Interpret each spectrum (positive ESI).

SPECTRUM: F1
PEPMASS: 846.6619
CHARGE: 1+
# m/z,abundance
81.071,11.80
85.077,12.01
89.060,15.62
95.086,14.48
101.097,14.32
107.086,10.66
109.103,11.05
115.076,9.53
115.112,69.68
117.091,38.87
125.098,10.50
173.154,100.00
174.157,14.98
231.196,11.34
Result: Small ions: 173.154 C10H21O2+, 117.091 C6H13O2+, 115.112 C7H15O+, 115.076 C6H11O2+, 107.086 C8H11+, 101.097 C6H13O+, 95.086 C7H11+, 89.060 C4H9O2+, 85.077 C4H9N2+. Possible markers: 89.060 (polyethylene glycol unit). No formula scored well. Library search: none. RT = 5.8 min

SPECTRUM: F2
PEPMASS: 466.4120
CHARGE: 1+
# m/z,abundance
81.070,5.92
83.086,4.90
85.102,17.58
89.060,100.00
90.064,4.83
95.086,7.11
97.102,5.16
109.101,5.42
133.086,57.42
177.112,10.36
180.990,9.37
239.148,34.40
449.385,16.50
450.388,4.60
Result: [M+NH4]+ of C25H52O6; a weak lead is CCCCCCCCCCCCCCCOCCOCCOCCOCCOCCO or something close to it. Estimated probability 0.52. RT = 5.9 min.
Peak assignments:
- 81.070 C6H9+
- 83.086 C6H11+
- 85.102 C6H13+
- 95.086 C7H11+
- 97.102 C7H13+
- 109.101 C8H13+
- 239.148 C10H23O6+
- 449.385 C25H53O6+ loss of NH3
Possible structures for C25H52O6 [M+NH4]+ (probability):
- CCCCCCCCCCCCCCCOCCOCCOCCOCCOCCO (52%)
- not listed (48%)

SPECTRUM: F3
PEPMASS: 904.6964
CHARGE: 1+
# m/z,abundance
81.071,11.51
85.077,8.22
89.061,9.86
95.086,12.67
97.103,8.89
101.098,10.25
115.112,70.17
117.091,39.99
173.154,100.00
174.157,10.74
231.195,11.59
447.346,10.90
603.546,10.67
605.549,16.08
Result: Tentative composition C46H98NO15+. Estimated probability 0.66. RT = 5.9 min.
Peak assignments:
- 81.071 C6H9+
- 95.086 C7H11+
- 115.112 C7H15O+
- 117.091 C6H13O2+
- 173.154 C10H21O2+
- 231.195 C13H27O3+
- 447.346 C28H47O4+
Possible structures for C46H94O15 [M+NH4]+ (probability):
- CCCCOCC(C)OCC(C)OCC(C)OCC(C)OCC(C)OCC(C)OCC(C)OCC(C)OCC(C)OCC(C)OCC(C)OCC(C)OCC(C)OCC(C)O (43%)
- CCCCOC(C)COC(C)COC(C)COC(C)COC(C)COC(C)COC(C)COC(C)COC(C)COC(C)COC(C)COC(C)COC(C)COC(C)CO (9%)
- not listed (48%)

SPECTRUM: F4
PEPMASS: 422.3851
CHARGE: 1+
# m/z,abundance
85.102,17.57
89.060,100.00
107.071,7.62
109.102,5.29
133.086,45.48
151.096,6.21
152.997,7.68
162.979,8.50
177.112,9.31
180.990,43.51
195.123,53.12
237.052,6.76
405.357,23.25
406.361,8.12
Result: [M+NH4]+ of C23H48O5; a weak lead is 2-[2-[2-(2-pentadecoxyethoxy)ethoxy]ethoxy]ethanol, CCCCCCCCCCCCCCCOCCOCCOCCOCCO or something close to it. Estimated probability 0.52. RT = 5.9 min.
Peak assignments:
- 85.102 C6H13+
- 107.071 C4H11O3+
- 109.102 C8H13+
- 151.096 C6H15O4+
- 195.123 C8H19O5+
- 405.357 C23H49O5+ loss of NH3
Possible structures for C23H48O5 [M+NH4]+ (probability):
- 2-[2-[2-(2-pentadecoxyethoxy)ethoxy]ethoxy]ethanol, CCCCCCCCCCCCCCCOCCOCCOCCOCCO (52%)
- not listed (48%)

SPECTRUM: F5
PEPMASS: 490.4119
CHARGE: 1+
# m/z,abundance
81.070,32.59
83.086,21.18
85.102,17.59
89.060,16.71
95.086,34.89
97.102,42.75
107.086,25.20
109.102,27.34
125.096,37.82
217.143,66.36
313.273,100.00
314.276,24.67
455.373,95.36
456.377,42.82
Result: Tentative composition C27H56NO6+. RT = 5.9 min.
Peak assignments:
- 81.070 C6H9+
- 83.086 C6H11+
- 85.102 C6H13+
- 95.086 C7H11+
- 97.102 C7H13+
- 107.086 C8H11+
- 109.102 C8H13+
- 217.143 C11H21O4+
- 313.273 C19H37O3+
- 455.373 C27H51O5+ loss of H2O + NH3

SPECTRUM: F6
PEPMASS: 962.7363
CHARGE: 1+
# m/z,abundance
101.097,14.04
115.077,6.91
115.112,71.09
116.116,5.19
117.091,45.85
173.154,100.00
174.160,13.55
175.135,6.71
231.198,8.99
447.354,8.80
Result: Tentative composition C49H104NO16+. Estimated probability 0.50. RT = 6.0 min.
Peak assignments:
- 101.097 C6H13O+
- 115.112 C7H15O+
- 117.091 C6H13O2+
- 173.154 C10H21O2+
Possible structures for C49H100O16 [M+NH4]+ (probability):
- CCCCOCC(C)OCC(C)OCC(C)OCC(C)OCC(C)OCC(C)OCC(C)OCC(C)OCC(C)OCC(C)OCC(C)OCC(C)OCC(C)OCC(C)OCC(C)O (in silico) (13%)
- not listed (87%)

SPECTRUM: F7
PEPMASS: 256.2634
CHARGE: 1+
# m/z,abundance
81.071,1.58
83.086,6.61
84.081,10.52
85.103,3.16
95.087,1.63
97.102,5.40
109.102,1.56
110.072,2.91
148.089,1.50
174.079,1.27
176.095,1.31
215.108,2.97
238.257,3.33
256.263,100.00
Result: Composition C16H34NO+; not identified further. RT = 6.0 min

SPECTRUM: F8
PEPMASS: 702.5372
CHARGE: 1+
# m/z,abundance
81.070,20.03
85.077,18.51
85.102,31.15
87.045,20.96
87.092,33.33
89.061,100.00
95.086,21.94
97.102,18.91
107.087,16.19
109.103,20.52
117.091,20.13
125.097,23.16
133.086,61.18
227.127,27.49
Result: Tentative composition C35H76NO12+. Estimated probability 0.58. RT = 6.1 min.
Peak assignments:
- 81.070 C6H9+
- 85.102 C6H13+
- 87.045 C4H7O2+
- 95.086 C7H11+
- 97.102 C7H13+
- 117.091 C6H13O2+
- 227.127 C12H19O4+
Possible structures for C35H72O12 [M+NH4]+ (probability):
- CCCCCCCCCCCCCOCCOCCOCCOCCOCCOCCOCCOCCOCCOCCOCCO (37%)
- not listed (63%)

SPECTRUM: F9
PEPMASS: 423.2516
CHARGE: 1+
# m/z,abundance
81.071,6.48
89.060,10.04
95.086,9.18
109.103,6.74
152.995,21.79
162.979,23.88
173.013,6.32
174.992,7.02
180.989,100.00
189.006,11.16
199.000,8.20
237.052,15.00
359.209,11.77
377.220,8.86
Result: Tentative composition C20H40O7P+. Estimated probability 0.62. RT = 6.1 min.
Peak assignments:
- 89.060 C4H9O2+
- 95.086 C7H11+
- 152.995 C3H6O5P+
- 162.979 C4H4O5P+
- 180.989 C4H6O6P+
- 199.000 C4H8O7P+
- 237.052 C8H14O6P+
Possible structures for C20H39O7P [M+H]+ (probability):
- dibutyl 2-dibutoxyphosphorylbutanedioate, CCCCOC(=O)CC(C(=O)OCCCC)P(=O)(OCCCC)OCCCC (36%)
- not listed (64%)

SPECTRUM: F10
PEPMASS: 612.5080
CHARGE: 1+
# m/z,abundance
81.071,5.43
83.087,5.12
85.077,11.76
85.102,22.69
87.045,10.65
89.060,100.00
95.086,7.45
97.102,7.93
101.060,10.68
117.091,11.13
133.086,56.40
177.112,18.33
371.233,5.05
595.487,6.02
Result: Small ions: 117.091 C6H13O2+, 101.060 C5H9O2+, 97.102 C7H13+, 95.086 C7H11+, 89.060 C4H9O2+, 85.102 C6H13+, 85.077 C4H9N2+. Possible markers: 89.060 (polyethylene glycol unit). No formula scored well. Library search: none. RT = 6.0 min

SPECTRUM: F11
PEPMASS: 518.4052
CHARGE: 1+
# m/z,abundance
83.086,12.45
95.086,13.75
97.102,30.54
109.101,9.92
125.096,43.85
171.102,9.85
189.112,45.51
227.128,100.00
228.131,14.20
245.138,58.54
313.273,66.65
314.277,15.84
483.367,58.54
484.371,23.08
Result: Tentative composition C28H56NO7+. RT = 5.9 min.
Peak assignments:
- 83.086 C6H11+
- 95.086 C7H11+
- 97.102 C7H13+
- 109.101 C8H13+
- 171.102 C9H15O3+
- 189.112 C9H17O4+
- 227.128 C12H19O4+
- 245.138 C12H21O5+
- 313.273 C19H37O3+
- 483.367 C28H51O6+ loss of H2O + NH3

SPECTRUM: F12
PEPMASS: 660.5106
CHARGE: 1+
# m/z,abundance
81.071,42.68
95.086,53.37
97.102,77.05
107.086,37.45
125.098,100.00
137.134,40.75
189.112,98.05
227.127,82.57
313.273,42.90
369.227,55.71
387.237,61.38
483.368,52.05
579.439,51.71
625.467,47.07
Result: Small ions: 107.086 C8H11+, 97.102 C7H13+, 95.086 C7H11+. No formula scored well. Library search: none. RT = 6.0 min

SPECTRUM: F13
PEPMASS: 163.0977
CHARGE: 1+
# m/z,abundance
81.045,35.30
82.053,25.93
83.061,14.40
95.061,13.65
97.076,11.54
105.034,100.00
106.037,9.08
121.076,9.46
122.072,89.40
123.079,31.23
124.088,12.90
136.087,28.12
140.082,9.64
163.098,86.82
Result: Composition C8H11N4+; not identified further. Estimated probability 1.00. RT = 5.9 min.
Peak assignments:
- 81.045 C4H5N2+ loss of C4H6N2
- 83.061 C4H7N2+ loss of C4H4N2
- 95.061 C5H7N2+ loss of C3H4N2
- 97.076 C5H9N2+ loss of C3H2N2
- 121.076 C7H9N2+ loss of CH2N2
- 122.072 C6H8N3+ loss of C2H3N
- 124.088 C6H10N3+ loss of C2HN
- 136.087 C7H10N3+ loss of HCN
- 163.098 C8H11N4+ (precursor)

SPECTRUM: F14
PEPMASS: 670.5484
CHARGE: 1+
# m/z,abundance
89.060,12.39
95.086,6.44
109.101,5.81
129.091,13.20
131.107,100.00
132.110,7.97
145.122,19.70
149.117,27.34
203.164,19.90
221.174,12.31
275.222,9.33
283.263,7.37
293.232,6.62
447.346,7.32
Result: Tentative composition C35H76NO10+. This scan alone may not settle the call. Estimated probability 0.67. RT = 5.8 min.
Peak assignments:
- 95.086 C7H11+
- 109.101 C8H13+
- 129.091 C7H13O2+
- 131.107 C7H15O2+
- 145.122 C8H17O2+
- 149.117 C7H17O3+
- 203.164 C11H23O3+
- 221.174 C11H25O4+
- 275.222 C15H31O4+
- 283.263 C18H35O2+
- 293.232 C15H33O5+

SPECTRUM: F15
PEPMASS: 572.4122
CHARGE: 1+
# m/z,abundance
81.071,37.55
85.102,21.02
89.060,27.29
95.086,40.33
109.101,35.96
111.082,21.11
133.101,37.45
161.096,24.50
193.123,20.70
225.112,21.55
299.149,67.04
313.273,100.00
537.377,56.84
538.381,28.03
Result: Tentative composition C31H58NO8+. RT = 5.9 min.
Peak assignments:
- 85.102 C6H13+
- 95.086 C7H11+
- 109.101 C8H13+
- 161.096 C11H13O+
- 193.123 C12H17O2+
- 225.112 C12H17O4+
- 299.149 C15H23O6+
- 313.273 C19H37O3+
- 537.377 C31H53O7+ loss of H2O + NH3

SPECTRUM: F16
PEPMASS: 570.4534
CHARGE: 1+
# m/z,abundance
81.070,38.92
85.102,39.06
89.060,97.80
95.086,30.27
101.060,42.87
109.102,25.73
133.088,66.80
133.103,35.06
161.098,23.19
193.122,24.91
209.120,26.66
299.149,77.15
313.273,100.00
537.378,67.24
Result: Small ions: 109.102 C8H13+, 101.060 C5H9O2+, 95.086 C7H11+, 89.060 C4H9O2+, 85.102 C6H13+, 81.070 C6H9+. Possible markers: 89.060 (polyethylene glycol unit). No formula scored well. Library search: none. RT = 5.8 min

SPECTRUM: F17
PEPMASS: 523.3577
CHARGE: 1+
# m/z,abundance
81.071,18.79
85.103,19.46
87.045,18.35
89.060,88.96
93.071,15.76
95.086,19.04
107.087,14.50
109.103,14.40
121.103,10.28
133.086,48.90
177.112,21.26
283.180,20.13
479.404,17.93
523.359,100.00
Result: Small ions: 95.086 C7H11+, 89.060 C4H9O2+. Possible markers: 89.060 (polyethylene glycol unit). No formula scored well. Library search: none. RT = 5.9 min

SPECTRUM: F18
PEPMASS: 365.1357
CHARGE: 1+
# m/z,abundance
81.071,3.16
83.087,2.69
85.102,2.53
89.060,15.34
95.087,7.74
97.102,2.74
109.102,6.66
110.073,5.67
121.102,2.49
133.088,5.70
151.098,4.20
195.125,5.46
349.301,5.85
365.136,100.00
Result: Tentative composition C20H22NaO5+. RT = 6.0 min

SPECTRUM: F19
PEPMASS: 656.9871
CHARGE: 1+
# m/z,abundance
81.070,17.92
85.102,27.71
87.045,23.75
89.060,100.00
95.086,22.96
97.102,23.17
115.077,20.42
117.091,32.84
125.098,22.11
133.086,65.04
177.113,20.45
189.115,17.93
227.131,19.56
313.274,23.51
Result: Small ions: 117.091 C6H13O2+, 97.102 C7H13+, 95.086 C7H11+, 89.060 C4H9O2+, 87.045 C4H7O2+, 85.102 C6H13+, 81.070 C6H9+. Possible markers: 89.060 (polyethylene glycol unit). No formula scored well. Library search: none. RT = 6.0 min

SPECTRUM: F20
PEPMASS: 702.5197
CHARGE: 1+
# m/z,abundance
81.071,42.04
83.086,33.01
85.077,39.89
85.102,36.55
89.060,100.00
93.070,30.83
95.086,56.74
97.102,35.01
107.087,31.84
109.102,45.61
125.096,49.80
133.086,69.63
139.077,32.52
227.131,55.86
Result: Small ions: 109.102 C8H13+, 97.102 C7H13+, 95.086 C7H11+, 93.070 C7H9+, 89.060 C4H9O2+, 85.102 C6H13+, 83.086 C6H11+, 81.071 C6H9+. Possible markers: 89.060 (polyethylene glycol unit). No formula scored well. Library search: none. RT = 5.8 min

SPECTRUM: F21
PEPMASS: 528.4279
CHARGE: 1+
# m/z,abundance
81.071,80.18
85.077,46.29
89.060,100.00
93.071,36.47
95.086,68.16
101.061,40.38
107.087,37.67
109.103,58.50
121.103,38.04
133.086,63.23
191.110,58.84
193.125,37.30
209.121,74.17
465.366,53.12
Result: Tentative composition C30H58NO6+. This scan alone may not settle the call. RT = 6.0 min

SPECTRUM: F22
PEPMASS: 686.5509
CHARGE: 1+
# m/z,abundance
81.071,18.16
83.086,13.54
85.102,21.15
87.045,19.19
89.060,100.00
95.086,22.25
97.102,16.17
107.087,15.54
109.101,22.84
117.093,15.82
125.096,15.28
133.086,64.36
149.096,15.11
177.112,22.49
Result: Small ions: 109.101 C8H13+, 97.102 C7H13+, 95.086 C7H11+, 89.060 C4H9O2+, 85.102 C6H13+, 83.086 C6H11+, 81.071 C6H9+. Possible markers: 89.060 (polyethylene glycol unit). No formula scored well. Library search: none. RT = 5.9 min

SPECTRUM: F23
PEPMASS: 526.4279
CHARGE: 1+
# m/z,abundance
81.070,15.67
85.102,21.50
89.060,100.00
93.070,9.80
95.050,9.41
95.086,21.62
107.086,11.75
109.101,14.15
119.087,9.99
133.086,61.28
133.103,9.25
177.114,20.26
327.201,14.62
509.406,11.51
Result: Tentative composition C27H60NO8+. Likely class: Organooxygen compounds. Estimated probability 0.90. RT = 5.9 min.
Peak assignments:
- 81.070 C6H9+
- 85.102 C6H13+
- 93.070 C7H9+
- 95.050 C6H7O+
- 95.086 C7H11+
- 107.086 C8H11+
- 109.101 C8H13+
- 327.201 C14H31O8+
- 509.406 C27H57O8+ loss of NH3

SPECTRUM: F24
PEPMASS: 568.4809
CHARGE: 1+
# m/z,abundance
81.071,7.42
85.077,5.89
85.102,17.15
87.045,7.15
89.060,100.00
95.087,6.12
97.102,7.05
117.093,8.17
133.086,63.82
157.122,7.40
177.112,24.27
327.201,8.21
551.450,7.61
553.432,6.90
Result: [M+NH4]+ of C30H62O8; a weak lead is CCCCCCCCCCCCCCCCOCCOCCOCCOCCOCCOCCOCCO or something close to it. Likely class: Organooxygen compounds. Estimated probability 0.67. RT = 6.0 min.
Peak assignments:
- 85.102 C6H13+
- 87.045 C4H7O2+
- 97.102 C7H13+
- 157.122 C9H17O2+
- 327.201 C14H31O8+
- 551.450 C30H63O8+ loss of NH3
Possible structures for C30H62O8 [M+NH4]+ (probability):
- CCCCCCCCCCCCCCCCOCCOCCOCCOCCOCCOCCOCCO (67%)
- not listed (33%)

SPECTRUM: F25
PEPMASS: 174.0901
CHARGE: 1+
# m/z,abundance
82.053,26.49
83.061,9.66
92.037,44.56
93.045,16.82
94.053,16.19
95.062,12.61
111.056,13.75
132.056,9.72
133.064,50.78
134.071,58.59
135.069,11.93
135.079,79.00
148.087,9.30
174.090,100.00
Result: Small ions: 134.071 C7H8N3+, 132.056 C7H6N3+. No formula scored well. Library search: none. RT = 6.0 min

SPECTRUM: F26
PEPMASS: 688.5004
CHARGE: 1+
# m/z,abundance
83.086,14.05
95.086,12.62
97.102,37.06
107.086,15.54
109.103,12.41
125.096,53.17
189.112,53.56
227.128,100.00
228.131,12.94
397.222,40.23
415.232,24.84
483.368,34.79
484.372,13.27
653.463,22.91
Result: Tentative composition C37H70NO10+. RT = 6.0 min.
Peak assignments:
- 83.086 C6H11+
- 95.086 C7H11+
- 97.102 C7H13+
- 107.086 C8H11+
- 189.112 C9H17O4+
- 227.128 C12H19O4+
- 415.232 C21H35O8+
- 483.368 C28H51O6+
- 653.463 C37H65O9+ loss of H2O + NH3

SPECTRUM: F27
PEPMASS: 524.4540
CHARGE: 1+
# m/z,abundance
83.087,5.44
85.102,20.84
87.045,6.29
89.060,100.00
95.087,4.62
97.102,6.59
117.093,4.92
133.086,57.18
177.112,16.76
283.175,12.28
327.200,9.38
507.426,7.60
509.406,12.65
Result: C28H62NO7+; most likely C28H58O7 as [M+NH4]+. No structure assigned. Estimated probability 0.84. RT = 6.0 min.
Peak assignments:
- 85.102 C6H13+
- 87.045 C4H7O2+
- 97.102 C7H13+
- 283.175 C12H27O7+
- 507.426 C28H59O7+ loss of NH3
Possible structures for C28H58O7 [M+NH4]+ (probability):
- CCCCCCCCCCCCCCCCOCCOCCOCCOCCOCCOCCO (50%)
- not listed (50%)

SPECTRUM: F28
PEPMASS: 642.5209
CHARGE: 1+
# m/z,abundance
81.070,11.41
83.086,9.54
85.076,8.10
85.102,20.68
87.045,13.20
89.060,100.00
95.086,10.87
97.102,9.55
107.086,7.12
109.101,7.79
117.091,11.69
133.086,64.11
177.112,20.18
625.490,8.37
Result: Small ions: 117.091 C6H13O2+, 109.101 C8H13+, 107.086 C8H11+, 97.102 C7H13+, 95.086 C7H11+, 89.060 C4H9O2+, 87.045 C4H7O2+, 85.102 C6H13+, 85.076 C4H9N2+, 83.086 C6H11+, 81.070 C6H9+. Possible markers: 89.060 (polyethylene glycol unit). No formula scored well. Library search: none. RT = 5.9 min

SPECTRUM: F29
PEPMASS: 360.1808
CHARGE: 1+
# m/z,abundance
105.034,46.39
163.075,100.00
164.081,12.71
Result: [M+NH4]+ of C20H22O5; best candidate, uncertain: Di(propylene glycol) dibenzoate, CC(COCC(C)OC(=O)c1ccccc1)OC(=O)c1ccccc1. Estimated probability 0.63. RT = 6.0 min.
Peak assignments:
- 105.034 C7H5O+
- 163.075 C10H11O2+
Possible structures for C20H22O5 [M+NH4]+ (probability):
- Di(propylene glycol) dibenzoate, CC(COCC(C)OC(=O)c1ccccc1)OC(=O)c1ccccc1 (63%)
- 2-(2-benzoyloxypropoxy)propyl benzoate, CC(COC(=O)c1ccccc1)OCC(C)OC(=O)c1ccccc1 (14%)
- 2-(1-benzoyloxypropan-2-yloxy)propyl benzoate, CC(COC(=O)c1ccccc1)OC(C)COC(=O)c1ccccc1 (6%)
- 3-(3-benzoyloxypropoxy)propyl benzoate, O=C(OCCCOCCCOC(=O)c1ccccc1)c1ccccc1 (4%)
- not listed (13%)

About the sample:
Listed for the study as a whole: Homo sapiens, environmental samples
Acquired on: Orbitrap (Q-Exactive)
Preparation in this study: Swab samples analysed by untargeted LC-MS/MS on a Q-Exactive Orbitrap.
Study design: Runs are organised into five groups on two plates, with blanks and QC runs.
This injection: material: swab
MassIVE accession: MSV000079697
